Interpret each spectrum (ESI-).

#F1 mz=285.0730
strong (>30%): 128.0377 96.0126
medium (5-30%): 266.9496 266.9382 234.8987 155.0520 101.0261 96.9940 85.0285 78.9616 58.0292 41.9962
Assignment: Tentative composition C11H13N2O7-. Some main peaks are unassigned, so the spectrum may be mixed. Elutes at 7.6 min.

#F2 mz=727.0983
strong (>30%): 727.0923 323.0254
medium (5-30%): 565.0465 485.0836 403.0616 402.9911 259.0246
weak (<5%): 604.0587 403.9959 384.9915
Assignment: Losses from the precursor: C6H10O5 to 565.0465, C12H20O10 to 402.9911. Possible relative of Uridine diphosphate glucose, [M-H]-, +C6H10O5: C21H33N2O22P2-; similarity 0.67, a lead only. Elutes at 7.6 min.

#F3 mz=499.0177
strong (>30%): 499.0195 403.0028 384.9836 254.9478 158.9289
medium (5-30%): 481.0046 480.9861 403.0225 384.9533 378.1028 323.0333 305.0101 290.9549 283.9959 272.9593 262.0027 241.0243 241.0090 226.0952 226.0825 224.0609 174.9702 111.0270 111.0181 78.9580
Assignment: Likely inorganic or metal-containing ion. A better scan would help confirm this. Elutes at 7.6 min.

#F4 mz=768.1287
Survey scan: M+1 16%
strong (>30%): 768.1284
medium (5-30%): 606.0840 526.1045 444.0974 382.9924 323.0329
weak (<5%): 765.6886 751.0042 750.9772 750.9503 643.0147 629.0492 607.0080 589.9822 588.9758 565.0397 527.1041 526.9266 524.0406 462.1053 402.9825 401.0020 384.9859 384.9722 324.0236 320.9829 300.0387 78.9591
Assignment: C23H36N3O22P2-; most likely C23H37N3O22P2 as [M-H]-. No structure assigned. A better scan would help confirm this. Elutes at 7.5 min.
Peak formulas, by exact mass: m/z 78.9591 O3P-; m/z 643.0147 C20H21O20P2-; m/z 768.1284 C23H36N3O22P2- precursor
Possible structures for C23H37N3O22P2 [M-H]- (probability): CC(=O)NC1C(OP(=O)(O)OP(=O)(O)OCC2OC(n3ccc(=O)[nH]c3=O)C(O)C2O)OC(CO)C(O)C1OC1OC(CO)C(O)C(O)C1O: 0.28; CC(=O)NC1C(OP(=O)(O)OP(=O)(O)OCC2OC(n3ccc(=O)[nH]c3=O)C(O)C2O)OC(CO)C(OC2OC(CO)C(O)C(O)C2O)C1O: 0.15; not listed: 0.57

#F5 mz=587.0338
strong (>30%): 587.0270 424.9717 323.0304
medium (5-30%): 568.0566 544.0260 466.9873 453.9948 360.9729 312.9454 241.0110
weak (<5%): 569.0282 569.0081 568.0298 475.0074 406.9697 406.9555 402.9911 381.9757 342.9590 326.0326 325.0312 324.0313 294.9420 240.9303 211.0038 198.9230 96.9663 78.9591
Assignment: [M+Na-2H]- of C15H24N2O17P2; probably Uridine diphosphate glucose, O=c1nc(O)ccn1C1OC(COP(=O)(O)OP(=O)(O)OC2OC(CO)C(O)C(O)C2O)C(O)C1O or a near isomer. Likely class: Pyrimidine nucleotides. This ion alone may not settle the call. Elutes at 7.6 min.
Peak formulas, by exact mass: m/z 78.9591 O3P-; m/z 240.9303 C4H3O8P2-; m/z 544.0260 C14H21NNaO16P2-; m/z 587.0270 C15H22N2NaO17P2- precursor

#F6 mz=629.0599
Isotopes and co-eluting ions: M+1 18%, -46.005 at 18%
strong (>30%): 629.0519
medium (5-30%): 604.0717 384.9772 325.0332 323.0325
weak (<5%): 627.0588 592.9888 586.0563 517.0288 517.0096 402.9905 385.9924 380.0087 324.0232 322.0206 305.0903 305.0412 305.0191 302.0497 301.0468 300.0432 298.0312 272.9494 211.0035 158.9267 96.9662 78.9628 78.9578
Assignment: Tentative composition C18H23N4O17P2-. A better scan would help confirm this. Elutes at 7.6 min.
Peak formulas, by exact mass: m/z 78.9578 O3P-; m/z 629.0519 C18H23N4O17P2- precursor

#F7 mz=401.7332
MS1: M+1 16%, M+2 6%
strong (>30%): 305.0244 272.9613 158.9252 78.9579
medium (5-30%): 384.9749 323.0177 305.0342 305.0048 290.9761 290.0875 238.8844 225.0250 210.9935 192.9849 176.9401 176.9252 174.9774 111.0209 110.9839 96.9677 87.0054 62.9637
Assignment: Likely inorganic or metal-containing ion. Elutes at 7.5 min.

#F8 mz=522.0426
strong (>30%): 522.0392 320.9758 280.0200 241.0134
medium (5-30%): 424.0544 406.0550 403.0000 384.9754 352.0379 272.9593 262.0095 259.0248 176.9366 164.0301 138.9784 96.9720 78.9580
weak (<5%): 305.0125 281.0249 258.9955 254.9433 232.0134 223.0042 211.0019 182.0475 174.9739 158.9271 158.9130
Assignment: Tentative composition C15H18N5O12P2-. A better scan would help confirm this. Elutes at 7.6 min.
Peak formulas, by exact mass: m/z 78.9580 O3P-; m/z 164.0301 C3H6N3O5-; m/z 522.0392 C15H18N5O12P2- precursor

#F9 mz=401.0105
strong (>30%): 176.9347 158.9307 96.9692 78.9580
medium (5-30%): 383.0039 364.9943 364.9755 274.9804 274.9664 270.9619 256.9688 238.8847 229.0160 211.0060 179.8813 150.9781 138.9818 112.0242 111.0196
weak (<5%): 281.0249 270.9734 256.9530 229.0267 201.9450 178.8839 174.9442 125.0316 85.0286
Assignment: Likely inorganic or metal-containing ion. Elutes at 7.6 min.

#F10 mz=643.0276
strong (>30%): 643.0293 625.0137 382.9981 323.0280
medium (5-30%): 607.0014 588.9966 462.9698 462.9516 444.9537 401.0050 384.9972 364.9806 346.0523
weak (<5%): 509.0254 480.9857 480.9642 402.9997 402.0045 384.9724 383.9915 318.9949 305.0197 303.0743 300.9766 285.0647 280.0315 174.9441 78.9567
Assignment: Losses from the precursor: H2O to 625.0137, 3 H2O to 588.9966. Ranked ion formulas (unconfirmed): C24H21O17P2- (97% of fragment height). Elutes at 7.6 min.

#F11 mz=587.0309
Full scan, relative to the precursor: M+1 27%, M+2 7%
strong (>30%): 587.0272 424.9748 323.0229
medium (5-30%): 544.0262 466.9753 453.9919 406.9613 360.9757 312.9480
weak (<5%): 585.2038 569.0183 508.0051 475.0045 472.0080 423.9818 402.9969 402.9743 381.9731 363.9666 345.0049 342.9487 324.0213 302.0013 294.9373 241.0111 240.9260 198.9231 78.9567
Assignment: The ion is C15H22N2NaO17P2-. Likely class: Pyrimidine nucleotides. This ion alone may not settle the call. Elutes at 7.6 min.
Peak formulas, by exact mass: m/z 508.0051 C14H17NNaO14P2-; m/z 544.0262 C14H21NNaO16P2-; m/z 569.0183 C15H20N2NaO16P2-; m/z 587.0272 C15H22N2NaO17P2- precursor

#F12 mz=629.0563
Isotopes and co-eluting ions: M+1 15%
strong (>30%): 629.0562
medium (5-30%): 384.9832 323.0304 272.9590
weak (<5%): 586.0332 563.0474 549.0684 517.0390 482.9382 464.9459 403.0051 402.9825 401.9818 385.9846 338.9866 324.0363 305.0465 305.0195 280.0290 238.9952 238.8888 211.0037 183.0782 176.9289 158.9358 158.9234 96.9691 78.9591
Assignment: C18H23N4O17P2-; most likely C18H24N4O17P2 as [M-H]-. No structure assigned. Elutes at 7.5 min.
Peak formulas, by exact mass: m/z 78.9591 O3P-; m/z 96.9691 H2O4P-; m/z 517.0390 C13H19N4O14P2-; m/z 563.0474 C14H21N4O16P2-; m/z 629.0562 C18H23N4O17P2- precursor
Possible structures for C18H24N4O17P2 [M-H]- (probability): O=c1ccn(C2OC(COP(=O)(O)OP(=O)(O)OCC3OC(n4ccc(=O)[nH]c4=O)C(O)C3O)C(O)C2O)c(=O)[nH]1: 0.38; O=c1ccn(C2OC(COP(=O)(O)OC3C(O)C(CO)OC3n3ccc(=O)[nH]c3=O)C(OP(=O)(O)O)C2O)c(=O)[nH]1: 0.05; O=c1ccn(C2OC(COP(=O)(O)OC3C(COP(=O)(O)O)OC(n4ccc(=O)[nH]c4=O)C3O)C(O)C2O)c(=O)[nH]1: 0.04; O=c1ccn(C2OC(COP(=O)(O)OC3C(O)C(CO)OC3n3ccc(=O)[nH]c3=O)C(O)C2OP(=O)(O)O)c(=O)[nH]1: 0.03; not listed: 0.50

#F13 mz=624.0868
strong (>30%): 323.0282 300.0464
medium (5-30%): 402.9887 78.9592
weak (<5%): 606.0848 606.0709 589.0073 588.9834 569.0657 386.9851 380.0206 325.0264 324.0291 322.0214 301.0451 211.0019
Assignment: Ranked ion formulas (unconfirmed): C17H28N3O18P2- (88% of fragment height). Elutes at 7.6 min.

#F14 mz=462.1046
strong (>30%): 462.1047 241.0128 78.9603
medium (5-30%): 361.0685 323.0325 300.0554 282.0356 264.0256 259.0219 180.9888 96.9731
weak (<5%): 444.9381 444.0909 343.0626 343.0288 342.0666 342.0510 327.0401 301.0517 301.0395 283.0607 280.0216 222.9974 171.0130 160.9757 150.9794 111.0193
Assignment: C14H25NO14P-; most likely C14H26NO14P as [M-H]-. No structure assigned. A better scan would help confirm this. Elutes at 7.6 min.
Peak formulas, by exact mass: m/z 78.9603 O3P-; m/z 259.0219 C6H12O9P-; m/z 300.0554 C8H14NO11-; m/z 444.0909 C14H23NO13P-; m/z 462.1047 C14H25NO14P- precursor
Possible structures for C14H26NO14P [M-H]- (probability): 6-(N-acetyl-glucosaminyl-1-phosphono)-mannose, CC(=O)NC1C(OP(=O)(O)OCC2OC(O)C(O)C(O)C2O)OC(CO)C(O)C1O: 0.14; beta-Galp6P-(1->4)-GlcpNAc, CC(=O)NC1C(O)OC(CO)C(OC2OC(COP(=O)(O)O)C(O)C(O)C2O)C1O: 0.05; CC(=O)NC1C(OC2C(O)C(O)C(O)C(OP(=O)(O)O)C2O)OC(CO)C(O)C1O: 0.03; CC(=O)NC1C(O)OC(CO)C(OC2OC(CO)C(OP(=O)(O)O)C(O)C2O)C1O: 0.03; not listed: 0.75

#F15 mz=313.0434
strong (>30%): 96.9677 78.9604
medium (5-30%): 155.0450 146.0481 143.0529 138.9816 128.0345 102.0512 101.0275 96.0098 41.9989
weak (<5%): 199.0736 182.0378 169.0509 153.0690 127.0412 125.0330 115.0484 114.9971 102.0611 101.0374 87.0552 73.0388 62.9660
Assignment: Tentative composition C8H14N2O9P-. A better scan would help confirm this. Elutes at 7.6 min.

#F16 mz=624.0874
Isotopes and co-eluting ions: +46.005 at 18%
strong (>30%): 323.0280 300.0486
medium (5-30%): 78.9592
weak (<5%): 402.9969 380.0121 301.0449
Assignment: Ranked ion formulas (unconfirmed): C17H28N3O18P2- (97% of fragment height). Elutes at 7.6 min.

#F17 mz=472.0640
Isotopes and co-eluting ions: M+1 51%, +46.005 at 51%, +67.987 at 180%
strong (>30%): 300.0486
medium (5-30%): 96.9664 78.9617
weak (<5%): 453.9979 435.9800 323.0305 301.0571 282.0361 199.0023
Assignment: Likely metal adduct ion. Elutes at 7.6 min.

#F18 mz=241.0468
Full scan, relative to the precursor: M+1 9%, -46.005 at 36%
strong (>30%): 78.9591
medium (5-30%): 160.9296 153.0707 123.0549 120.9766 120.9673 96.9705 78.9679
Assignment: Likely inorganic or metal-containing ion. Elutes at 7.5 min.

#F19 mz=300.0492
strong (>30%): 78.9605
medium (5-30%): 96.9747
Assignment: The ion is C8H15NO9P-. A better scan would help confirm this. Elutes at 7.6 min.

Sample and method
Sample origin: Homo sapiens
Mass spectrometer: ABI Sciex 6600 TripleTOF
Sample: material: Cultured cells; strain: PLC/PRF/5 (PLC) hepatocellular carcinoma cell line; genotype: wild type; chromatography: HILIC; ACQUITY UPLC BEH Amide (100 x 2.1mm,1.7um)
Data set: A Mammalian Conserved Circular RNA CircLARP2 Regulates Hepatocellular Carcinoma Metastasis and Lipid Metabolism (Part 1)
